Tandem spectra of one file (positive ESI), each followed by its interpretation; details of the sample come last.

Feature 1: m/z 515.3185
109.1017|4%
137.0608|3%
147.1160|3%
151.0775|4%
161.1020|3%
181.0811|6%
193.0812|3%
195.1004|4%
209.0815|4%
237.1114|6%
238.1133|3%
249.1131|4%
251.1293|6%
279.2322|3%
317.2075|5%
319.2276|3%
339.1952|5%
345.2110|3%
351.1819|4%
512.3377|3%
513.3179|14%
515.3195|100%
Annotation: Low-mass fragments fit 109.1017 C8H13+. No confident formula. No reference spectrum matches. RT 414 s.

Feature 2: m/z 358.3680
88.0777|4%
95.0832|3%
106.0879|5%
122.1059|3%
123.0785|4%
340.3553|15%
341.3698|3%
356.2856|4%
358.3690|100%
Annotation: Ion formula probably C22H48NO2+. This spectrum alone may not be enough to confirm it. RT 436 s.

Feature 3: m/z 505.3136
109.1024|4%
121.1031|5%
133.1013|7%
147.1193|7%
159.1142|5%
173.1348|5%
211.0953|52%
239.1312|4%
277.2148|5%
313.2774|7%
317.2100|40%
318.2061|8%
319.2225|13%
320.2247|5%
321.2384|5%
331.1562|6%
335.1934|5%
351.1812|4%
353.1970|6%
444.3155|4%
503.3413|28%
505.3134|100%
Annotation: Ion formula probably C27H46NaO7+. This scan alone may not settle the call. Confidence 0.83. RT 419 s.
Annotated peaks: 109.1024 C8H13+; 133.1013 C10H13+; 211.0953 C9H16NaO4+; 277.2148 C16H30NaO2+; 317.2100 C18H30NaO3+; 505.3134 precursor

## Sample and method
Species named by the depositors: Rhinoceros
MS platform: maXis
Preparation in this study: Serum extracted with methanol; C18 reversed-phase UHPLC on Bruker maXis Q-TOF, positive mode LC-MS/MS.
Project: SD Zoo - Rhino serum - 2020
Repository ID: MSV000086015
